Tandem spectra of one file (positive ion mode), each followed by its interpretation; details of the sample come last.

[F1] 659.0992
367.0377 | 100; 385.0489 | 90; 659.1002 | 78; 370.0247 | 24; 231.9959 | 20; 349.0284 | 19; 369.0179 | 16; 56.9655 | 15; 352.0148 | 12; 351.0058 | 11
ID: Tentative formulas, best first: C28H23N2O17+ 0.12. It comes off at 254 s.

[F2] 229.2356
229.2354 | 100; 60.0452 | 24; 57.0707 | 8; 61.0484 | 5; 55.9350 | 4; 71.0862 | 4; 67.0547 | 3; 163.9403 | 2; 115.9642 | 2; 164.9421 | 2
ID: Ion C14H30NO+, likely [M+H]+ of C14H29NO; structure open. What was isolated is the M+1 isotope of that ion. It comes off at 261 s.

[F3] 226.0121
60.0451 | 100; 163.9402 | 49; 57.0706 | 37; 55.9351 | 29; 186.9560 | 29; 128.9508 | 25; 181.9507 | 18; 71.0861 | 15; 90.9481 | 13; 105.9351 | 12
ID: Reads as inorganic or metal-containing ion. It comes off at 267 s.

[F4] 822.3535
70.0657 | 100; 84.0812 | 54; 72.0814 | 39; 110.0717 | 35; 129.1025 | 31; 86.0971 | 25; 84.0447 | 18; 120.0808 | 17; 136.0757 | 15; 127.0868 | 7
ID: By mass alone: 129.1025 C6H13N2O+, 120.0808 C8H10N+, 110.0717 C5H8N3+, 86.0971 C5H12N+, 84.0812 C5H10N+, 84.0447 C4H6NO+, 72.0814 C4H10N+, 70.0657 C4H8N+. It comes off at 274 s.

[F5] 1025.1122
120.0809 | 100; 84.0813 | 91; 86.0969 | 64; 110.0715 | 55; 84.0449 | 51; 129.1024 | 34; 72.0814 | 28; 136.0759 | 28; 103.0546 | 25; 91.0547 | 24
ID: By mass alone: 136.0759 C8H10NO+, 120.0809 C8H10N+, 110.0715 C5H8N3+, 103.0546 C8H7+, 86.0969 C5H12N+, 84.0813 C5H10N+, 84.0449 C4H6NO+, 72.0814 C4H10N+. It comes off at 275 s.

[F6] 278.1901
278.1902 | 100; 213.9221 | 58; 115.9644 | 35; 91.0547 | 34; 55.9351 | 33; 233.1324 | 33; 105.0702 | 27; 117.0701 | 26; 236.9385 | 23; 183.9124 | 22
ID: Ion formula C20H24N+; adduct and structure open. It comes off at 287 s.

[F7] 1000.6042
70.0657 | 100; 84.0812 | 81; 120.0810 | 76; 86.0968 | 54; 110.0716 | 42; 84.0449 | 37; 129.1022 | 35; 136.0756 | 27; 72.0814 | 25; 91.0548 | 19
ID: By mass alone: 120.0810 C8H10N+, 110.0716 C5H8N3+, 91.0548 C7H7+, 86.0968 C5H12N+, 84.0812 C5H10N+, 84.0449 C4H6NO+, 72.0814 C4H10N+, 70.0657 C4H8N+. It comes off at 295 s.

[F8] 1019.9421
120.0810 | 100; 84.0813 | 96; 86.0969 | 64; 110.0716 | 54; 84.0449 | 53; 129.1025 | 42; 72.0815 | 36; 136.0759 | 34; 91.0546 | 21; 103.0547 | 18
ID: By mass alone: 136.0759 C8H10NO+, 129.1025 C6H13N2O+, 120.0810 C8H10N+, 110.0716 C5H8N3+, 86.0969 C5H12N+, 84.0813 C5H10N+, 84.0449 C4H6NO+, 72.0815 C4H10N+. It comes off at 296 s.

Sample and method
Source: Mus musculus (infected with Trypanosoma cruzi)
MS platform: Q Exactive
Sample metadata: latitude and longitude as deposited: 35.19 N, 97.44 W; treatment: benznidazole; method: polar C18, positive mode, Q Exactive; material: blood plasma; health: acute Chagas disease; extract: methanol (100%)
Data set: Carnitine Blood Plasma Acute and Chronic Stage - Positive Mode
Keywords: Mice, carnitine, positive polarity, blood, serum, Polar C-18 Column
